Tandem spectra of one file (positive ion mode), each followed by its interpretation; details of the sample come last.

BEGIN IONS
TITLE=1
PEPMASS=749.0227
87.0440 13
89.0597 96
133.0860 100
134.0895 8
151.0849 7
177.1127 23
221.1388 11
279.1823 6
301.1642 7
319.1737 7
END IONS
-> Low-mass fragments fit 89.0597 C4H9O2+, 87.0440 C4H7O2+. Commonly read as 89.0597 (polyethylene glycol unit), though other structures fit. Eluted at 11.4 min.

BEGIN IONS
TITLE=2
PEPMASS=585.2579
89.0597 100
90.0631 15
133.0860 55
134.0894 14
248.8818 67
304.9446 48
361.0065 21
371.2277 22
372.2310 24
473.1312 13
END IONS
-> Low-mass fragments fit 89.0597 C4H9O2+. Commonly read as 89.0597 (polyethylene glycol unit), though other structures fit. Eluted at 12.4 min.

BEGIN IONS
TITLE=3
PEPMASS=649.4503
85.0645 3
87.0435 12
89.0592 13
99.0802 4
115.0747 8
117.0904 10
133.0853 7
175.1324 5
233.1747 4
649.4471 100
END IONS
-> Ion C32H66NaO11+, likely [M+Na]+ of C32H66O11; structure open. Class: Organooxygen compounds. Another ion of the same compound would help confirm this. (p = 0.84). Eluted at 12.4 min.
Peak assignments: m/z 649.4471 C32H66NaO11+ precursor; m/z 233.1747 C12H25O4+; m/z 175.1324 C9H19O3+; m/z 117.0904 C6H13O2+; m/z 115.0747 C6H11O2+; m/z 99.0802 C6H11O+; m/z 89.0592 C4H9O2+; m/z 87.0435 C4H7O2+; m/z 85.0645 C5H9O+

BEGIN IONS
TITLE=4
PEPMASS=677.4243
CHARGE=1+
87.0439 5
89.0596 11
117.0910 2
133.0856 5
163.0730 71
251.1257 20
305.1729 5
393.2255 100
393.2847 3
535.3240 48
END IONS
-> Tentative composition C33H66KO11+. Another ion of the same compound would help confirm this. Eluted at 12.5 min.

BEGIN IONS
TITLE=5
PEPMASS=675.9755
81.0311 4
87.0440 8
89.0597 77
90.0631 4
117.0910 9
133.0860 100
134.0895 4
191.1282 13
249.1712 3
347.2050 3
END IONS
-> Low-mass fragments fit 117.0910 C6H13O2+, 89.0597 C4H9O2+, 87.0440 C4H7O2+. Commonly read as 89.0597 (polyethylene glycol unit), though other structures fit. Eluted at 11.3 min.

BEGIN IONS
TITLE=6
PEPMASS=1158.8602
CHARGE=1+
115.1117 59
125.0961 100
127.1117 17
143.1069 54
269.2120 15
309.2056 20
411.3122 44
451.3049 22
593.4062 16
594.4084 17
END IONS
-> Low-mass fragments fit 143.1069 C8H15O2+, 127.1117 C8H15O+, 125.0961 C8H13O+, 115.1117 C7H15O+. Eluted at 13.0 min.

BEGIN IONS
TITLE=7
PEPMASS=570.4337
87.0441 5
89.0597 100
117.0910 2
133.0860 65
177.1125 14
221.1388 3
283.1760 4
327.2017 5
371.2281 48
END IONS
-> Low-mass fragments fit 89.0597 C4H9O2+, 87.0441 C4H7O2+. Commonly read as 89.0597 (polyethylene glycol unit), though other structures fit. Eluted at 11.1 min.

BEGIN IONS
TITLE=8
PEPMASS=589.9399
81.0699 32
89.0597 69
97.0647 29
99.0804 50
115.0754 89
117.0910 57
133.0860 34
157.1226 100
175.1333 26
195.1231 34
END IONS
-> Low-mass fragments fit 157.1226 C9H17O2+, 117.0910 C6H13O2+, 115.0754 C6H11O2+, 99.0804 C6H11O+, 97.0647 C6H9O+, 89.0597 C4H9O2+, 81.0699 C6H9+. Commonly read as 89.0597 (polyethylene glycol unit), though other structures fit. Eluted at 12.0 min.

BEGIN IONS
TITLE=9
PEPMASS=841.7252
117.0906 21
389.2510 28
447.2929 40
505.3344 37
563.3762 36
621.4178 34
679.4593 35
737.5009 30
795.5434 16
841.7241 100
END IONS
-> Tentative composition C52H98NaO6+. Another ion of the same compound would help confirm this. Eluted at 13.6 min.

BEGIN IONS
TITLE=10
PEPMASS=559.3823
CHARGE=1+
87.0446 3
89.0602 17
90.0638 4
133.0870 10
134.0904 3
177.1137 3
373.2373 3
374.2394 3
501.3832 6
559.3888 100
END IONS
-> Low-mass fragments fit 89.0602 C4H9O2+, 87.0446 C4H7O2+. Commonly read as 89.0602 (polyethylene glycol unit), though other structures fit. Eluted at 11.2 min.

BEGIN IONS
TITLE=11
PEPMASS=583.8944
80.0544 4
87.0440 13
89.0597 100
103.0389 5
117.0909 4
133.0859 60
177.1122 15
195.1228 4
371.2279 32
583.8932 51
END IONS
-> Low-mass fragments fit 103.0389 C4H7O3+, 89.0597 C4H9O2+, 87.0440 C4H7O2+. Commonly read as 89.0597 (polyethylene glycol unit), though other structures fit. Eluted at 11.2 min.

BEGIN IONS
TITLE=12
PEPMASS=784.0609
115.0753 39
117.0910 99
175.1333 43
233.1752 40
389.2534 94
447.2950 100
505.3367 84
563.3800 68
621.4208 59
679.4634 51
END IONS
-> Low-mass fragments fit 117.0910 C6H13O2+, 115.0753 C6H11O2+. Eluted at 12.7 min.

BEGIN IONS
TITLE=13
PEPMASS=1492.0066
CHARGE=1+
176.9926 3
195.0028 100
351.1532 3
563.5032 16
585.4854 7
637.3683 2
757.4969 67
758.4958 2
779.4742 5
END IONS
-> Tentative composition C78H150NaO20P2+. Eluted at 12.7 min.
Peak assignments: m/z 195.0028 C3H9NaO6P+

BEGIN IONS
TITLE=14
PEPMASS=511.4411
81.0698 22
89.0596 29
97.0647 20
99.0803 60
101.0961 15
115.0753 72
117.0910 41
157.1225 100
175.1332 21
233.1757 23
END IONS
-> Low-mass fragments fit 157.1225 C9H17O2+, 117.0910 C6H13O2+, 115.0753 C6H11O2+, 101.0961 C6H13O+, 99.0803 C6H11O+, 97.0647 C6H9O+, 89.0596 C4H9O2+, 81.0698 C6H9+. Commonly read as 89.0596 (polyethylene glycol unit), though other structures fit. Eluted at 11.5 min.

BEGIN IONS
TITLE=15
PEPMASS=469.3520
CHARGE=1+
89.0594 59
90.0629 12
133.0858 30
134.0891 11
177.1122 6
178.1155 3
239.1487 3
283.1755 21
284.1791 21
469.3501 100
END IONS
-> Tentative composition C25H50NaO6+. (p = 0.53). Eluted at 11.6 min.
Peak assignments: m/z 469.3501 C25H50NaO6+ precursor; m/z 239.1487 C10H23O6+

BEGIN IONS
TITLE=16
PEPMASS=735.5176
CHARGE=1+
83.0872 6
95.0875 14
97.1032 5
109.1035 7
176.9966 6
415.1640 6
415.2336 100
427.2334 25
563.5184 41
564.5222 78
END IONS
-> Tentative composition C39H76O10P+. Another ion of the same compound would help confirm this. Eluted at 13.5 min.

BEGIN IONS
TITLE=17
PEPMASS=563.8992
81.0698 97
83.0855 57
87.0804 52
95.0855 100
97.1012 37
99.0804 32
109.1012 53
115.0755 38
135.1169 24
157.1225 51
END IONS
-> Low-mass fragments fit 157.1225 C9H17O2+, 135.1169 C10H15+, 115.0755 C6H11O2+, 109.1012 C8H13+, 99.0804 C6H11O+, 97.1012 C7H13+, 95.0855 C7H11+, 87.0804 C5H11O+, 83.0855 C6H11+, 81.0698 C6H9+. Eluted at 11.9 min.

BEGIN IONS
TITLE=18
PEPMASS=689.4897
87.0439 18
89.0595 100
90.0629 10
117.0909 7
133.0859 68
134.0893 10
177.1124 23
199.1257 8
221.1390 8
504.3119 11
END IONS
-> Low-mass fragments fit 117.0909 C6H13O2+, 89.0595 C4H9O2+, 87.0439 C4H7O2+. Commonly read as 89.0595 (polyethylene glycol unit), though other structures fit. Eluted at 11.6 min.

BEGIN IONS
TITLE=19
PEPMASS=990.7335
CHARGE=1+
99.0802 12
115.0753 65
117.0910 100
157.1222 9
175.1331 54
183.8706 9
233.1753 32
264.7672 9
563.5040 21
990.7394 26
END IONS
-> Low-mass fragments fit 157.1222 C9H17O2+, 117.0910 C6H13O2+, 115.0753 C6H11O2+, 99.0802 C6H11O+. Eluted at 11.4 min.

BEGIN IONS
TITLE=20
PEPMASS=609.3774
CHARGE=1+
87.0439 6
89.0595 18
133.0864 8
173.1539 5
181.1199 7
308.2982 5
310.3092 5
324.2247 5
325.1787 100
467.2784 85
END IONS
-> Low-mass fragments fit 89.0595 C4H9O2+, 87.0439 C4H7O2+. Commonly read as 89.0595 (polyethylene glycol unit), though other structures fit. Eluted at 13.0 min.

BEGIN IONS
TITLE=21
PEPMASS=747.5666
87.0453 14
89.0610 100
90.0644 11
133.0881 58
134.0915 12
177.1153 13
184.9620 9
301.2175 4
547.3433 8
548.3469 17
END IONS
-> Tentative composition C37H80NO13+. The selected precursor is its M+1 isotope peak. Eluted at 13.5 min.

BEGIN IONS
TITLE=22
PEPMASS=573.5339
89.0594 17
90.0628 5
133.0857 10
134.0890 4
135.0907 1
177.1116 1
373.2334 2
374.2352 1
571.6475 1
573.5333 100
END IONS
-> [M+Na]+ of C35H70N2O2; a weak lead is N-[2-(hexadecanoylamino)ethyl]heptadecanamide, CCCCCCCCCCCCCCCCC(=O)NCCNC(=O)CCCCCCCCCCCCCCC or something close to it. Another ion of the same compound would help confirm this. (p = 0.52). Eluted at 13.4 min.

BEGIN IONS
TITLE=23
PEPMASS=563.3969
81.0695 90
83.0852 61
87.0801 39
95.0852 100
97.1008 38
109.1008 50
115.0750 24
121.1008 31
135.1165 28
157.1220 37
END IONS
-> Low-mass fragments fit 135.1165 C10H15+, 121.1008 C9H13+, 109.1008 C8H13+, 97.1008 C7H13+, 95.0852 C7H11+, 83.0852 C6H11+, 81.0695 C6H9+. Candidate ion formulas, none certain: C33H55O7+ (100% of fragment height). Eluted at 11.8 min.

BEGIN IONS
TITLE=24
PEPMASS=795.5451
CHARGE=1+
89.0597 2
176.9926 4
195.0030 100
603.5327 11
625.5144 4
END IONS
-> Tentative composition C39H80NaO14+. Another ion of the same compound would help confirm this. Much of the strong signal is not assigned to this ion. Eluted at 13.6 min.

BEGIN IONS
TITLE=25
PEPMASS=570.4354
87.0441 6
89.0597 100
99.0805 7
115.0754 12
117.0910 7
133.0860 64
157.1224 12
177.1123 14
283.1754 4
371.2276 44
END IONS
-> Low-mass fragments fit 157.1224 C9H17O2+, 117.0910 C6H13O2+, 115.0754 C6H11O2+, 99.0805 C6H11O+, 89.0597 C4H9O2+, 87.0441 C4H7O2+. Commonly read as 89.0597 (polyethylene glycol unit), though other structures fit. Eluted at 11.8 min.

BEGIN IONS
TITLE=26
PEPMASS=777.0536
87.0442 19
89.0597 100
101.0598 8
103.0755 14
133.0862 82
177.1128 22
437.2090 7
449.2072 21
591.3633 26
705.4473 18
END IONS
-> Low-mass fragments fit 103.0755 C5H11O2+, 101.0598 C5H9O2+, 89.0597 C4H9O2+, 87.0442 C4H7O2+. Commonly read as 89.0597 (polyethylene glycol unit), though other structures fit. Eluted at 12.4 min.

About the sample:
Organism: Escherichia coli
Mass spectrometer: Orbitrap ID-X
Extract: XAD resin
Medium: M20
Method: Orbitrap ID-X LC-MS/MS
Project: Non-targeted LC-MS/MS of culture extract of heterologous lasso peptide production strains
